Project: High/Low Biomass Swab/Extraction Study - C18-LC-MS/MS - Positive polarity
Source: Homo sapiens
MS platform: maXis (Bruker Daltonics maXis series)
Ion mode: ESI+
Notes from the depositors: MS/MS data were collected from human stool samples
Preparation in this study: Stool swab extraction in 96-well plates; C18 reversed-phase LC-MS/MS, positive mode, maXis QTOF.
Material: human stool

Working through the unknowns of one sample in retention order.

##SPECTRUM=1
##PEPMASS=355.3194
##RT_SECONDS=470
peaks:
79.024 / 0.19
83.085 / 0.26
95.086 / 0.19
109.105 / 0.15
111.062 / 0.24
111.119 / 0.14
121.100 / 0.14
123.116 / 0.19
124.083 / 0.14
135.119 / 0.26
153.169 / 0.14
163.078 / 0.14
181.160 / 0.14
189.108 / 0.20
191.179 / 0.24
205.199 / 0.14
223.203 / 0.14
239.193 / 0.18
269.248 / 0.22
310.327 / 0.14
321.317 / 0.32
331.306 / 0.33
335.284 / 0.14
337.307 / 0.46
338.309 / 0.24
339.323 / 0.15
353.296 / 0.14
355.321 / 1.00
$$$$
Tentative composition C22H43O3+. This scan alone may not settle the call.

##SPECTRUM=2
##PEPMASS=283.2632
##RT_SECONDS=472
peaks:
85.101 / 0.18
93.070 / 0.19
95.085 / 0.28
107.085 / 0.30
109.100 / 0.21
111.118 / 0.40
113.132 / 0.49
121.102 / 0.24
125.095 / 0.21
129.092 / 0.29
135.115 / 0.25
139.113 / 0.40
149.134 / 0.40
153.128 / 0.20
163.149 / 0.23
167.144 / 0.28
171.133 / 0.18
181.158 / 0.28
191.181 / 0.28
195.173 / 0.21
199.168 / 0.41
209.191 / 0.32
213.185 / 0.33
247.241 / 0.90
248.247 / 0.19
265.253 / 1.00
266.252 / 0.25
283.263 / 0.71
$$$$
Ion C18H35O2+, likely [M+H]+ of C18H34O2; structure open.
Peak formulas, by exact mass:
- 85.101 = C6H13+ (C12H22O2 lost)
- 93.070 = C7H9+ (C11H26O2 lost)
- 95.085 = C7H11+ (C11H24O2 lost)
- 107.085 = C8H11+ (C10H24O2 lost)
- 109.100 = C8H13+ (C10H22O2 lost)
- 111.118 = C8H15+ (C10H20O2 lost)
- 113.132 = C8H17+ (C10H18O2 lost)
- 121.102 = C9H13+ (C9H22O2 lost)
- 125.095 = C8H13O+ (C10H22O lost)
- 129.092 = C7H13O2+ (C11H22 lost)
- 149.134 = C11H17+ (C7H18O2 lost)
- 153.128 = C10H17O+ (C8H18O lost)
- 167.144 = C11H19O+ (C7H16O lost)
- 181.158 = C12H21O+ (C6H14O lost)
- 195.173 = C13H23O+ (C5H12O lost)
- 199.168 = C12H23O2+ (C6H12 lost)
- 209.191 = C14H25O+ (C4H10O lost)
- 213.185 = C13H25O2+ (C5H10 lost)
- 247.241 = C18H31+ (2 H2O lost)
- 265.253 = C18H33O+ (H2O lost)
- 283.263 = precursor

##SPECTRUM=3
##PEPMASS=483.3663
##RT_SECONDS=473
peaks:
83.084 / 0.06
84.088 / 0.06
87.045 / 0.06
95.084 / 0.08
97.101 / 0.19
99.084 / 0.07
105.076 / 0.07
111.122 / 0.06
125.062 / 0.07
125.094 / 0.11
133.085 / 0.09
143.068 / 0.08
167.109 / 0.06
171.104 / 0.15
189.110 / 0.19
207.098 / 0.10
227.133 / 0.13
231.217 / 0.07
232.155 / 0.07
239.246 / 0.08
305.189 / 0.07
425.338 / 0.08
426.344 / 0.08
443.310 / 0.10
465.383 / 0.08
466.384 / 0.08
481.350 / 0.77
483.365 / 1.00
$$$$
Tentative composition C28H51O6+. Possibly formed in the source.

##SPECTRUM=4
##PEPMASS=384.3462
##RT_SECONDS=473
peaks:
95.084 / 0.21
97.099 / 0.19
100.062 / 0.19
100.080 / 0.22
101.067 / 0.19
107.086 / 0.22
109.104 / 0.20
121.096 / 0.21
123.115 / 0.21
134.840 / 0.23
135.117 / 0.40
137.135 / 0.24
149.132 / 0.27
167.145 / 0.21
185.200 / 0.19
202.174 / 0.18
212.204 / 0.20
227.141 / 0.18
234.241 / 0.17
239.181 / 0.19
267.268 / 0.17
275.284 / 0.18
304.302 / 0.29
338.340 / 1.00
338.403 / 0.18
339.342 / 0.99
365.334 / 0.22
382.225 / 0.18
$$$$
Ion formula C23H46NO3+; adduct and structure open. This scan alone may not settle the call. Some main peaks are unassigned, so the spectrum may be mixed.

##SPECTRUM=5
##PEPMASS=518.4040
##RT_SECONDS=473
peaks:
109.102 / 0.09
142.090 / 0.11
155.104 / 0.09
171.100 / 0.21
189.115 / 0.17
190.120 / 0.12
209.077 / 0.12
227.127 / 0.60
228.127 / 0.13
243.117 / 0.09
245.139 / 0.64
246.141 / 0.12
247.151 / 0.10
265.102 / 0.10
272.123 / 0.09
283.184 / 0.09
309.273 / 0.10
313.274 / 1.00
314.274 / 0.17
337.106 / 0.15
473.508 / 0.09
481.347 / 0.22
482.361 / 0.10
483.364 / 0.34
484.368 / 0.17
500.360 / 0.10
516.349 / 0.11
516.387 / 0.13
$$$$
Tentative composition C28H56NO7+.
Peak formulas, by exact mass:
- 109.102 = C8H13+
- 171.100 = C9H15O3+
- 227.127 = C12H19O4+
- 245.139 = C12H21O5+
- 313.274 = C19H37O3+
- 483.364 = C28H51O6+ (H2O + NH3 lost)
- 484.368 = C27H50NO6+ (CH6O lost)

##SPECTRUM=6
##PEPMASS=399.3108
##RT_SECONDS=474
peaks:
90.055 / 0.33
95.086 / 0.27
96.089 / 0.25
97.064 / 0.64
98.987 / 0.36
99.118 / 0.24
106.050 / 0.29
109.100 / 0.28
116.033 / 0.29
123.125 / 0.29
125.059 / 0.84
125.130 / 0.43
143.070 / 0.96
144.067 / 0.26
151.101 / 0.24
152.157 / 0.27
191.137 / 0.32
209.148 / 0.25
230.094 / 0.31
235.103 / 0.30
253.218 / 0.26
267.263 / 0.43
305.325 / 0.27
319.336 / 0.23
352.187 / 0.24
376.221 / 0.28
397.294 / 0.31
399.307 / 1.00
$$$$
Tentative composition C23H43O5+. This scan alone may not settle the call. Some main peaks are unassigned, so the spectrum may be mixed.

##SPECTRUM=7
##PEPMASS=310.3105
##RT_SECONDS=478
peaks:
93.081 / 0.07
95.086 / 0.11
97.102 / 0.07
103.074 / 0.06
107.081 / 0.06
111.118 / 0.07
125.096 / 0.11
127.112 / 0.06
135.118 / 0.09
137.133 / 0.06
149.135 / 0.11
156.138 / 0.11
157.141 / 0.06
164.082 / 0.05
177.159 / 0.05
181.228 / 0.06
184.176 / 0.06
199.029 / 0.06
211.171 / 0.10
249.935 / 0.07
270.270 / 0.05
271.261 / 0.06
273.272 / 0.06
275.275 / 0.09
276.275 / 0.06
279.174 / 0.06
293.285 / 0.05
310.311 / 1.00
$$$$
Tentatively the lipid FA 20:1 amide (C20H39NO, [M+H]+).

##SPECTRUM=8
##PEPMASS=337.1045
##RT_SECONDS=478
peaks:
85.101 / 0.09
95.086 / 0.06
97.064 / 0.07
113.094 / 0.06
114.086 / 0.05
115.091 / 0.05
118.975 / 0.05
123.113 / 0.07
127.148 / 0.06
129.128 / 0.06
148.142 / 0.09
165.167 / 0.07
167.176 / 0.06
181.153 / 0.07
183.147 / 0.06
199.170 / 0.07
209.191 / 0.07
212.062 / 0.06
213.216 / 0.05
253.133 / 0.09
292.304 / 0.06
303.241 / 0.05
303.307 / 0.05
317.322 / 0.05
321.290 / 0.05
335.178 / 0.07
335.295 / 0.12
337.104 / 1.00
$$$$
Tentative composition C18H18NaO5+. This ion alone may not settle the call.
